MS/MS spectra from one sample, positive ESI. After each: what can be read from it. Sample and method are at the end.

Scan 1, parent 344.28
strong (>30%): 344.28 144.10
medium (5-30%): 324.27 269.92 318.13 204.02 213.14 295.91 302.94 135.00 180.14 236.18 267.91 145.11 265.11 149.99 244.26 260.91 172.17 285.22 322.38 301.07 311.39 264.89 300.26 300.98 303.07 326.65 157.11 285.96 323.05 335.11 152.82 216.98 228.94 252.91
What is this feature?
Best ion formula, uncertain: C19H38NO4+. RT = 1508 s

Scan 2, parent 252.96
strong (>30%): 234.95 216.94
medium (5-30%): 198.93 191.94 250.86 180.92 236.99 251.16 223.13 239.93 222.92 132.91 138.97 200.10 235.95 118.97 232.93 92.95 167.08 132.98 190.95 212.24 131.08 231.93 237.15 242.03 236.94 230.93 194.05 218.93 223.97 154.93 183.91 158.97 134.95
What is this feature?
Reads as inorganic or metal-containing ion. RT = 1510 s

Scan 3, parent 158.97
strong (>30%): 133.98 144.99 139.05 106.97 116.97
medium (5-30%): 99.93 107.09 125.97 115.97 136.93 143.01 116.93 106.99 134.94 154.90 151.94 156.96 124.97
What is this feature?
Reads as inorganic or metal-containing ion. RT = 1529 s

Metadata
Organism or sample type: Mus musculus
Acquired on: maXis
Study design: Mass spectrometry of mouse samples from a maternal immune stimulation model of autism. Samples cover feces, intestine, cecum, brain and serum, plus plant feed and control runs.
Material: brain
Dataset: Autism MIA mouse model 20140808
Tags: proteomics
Accession: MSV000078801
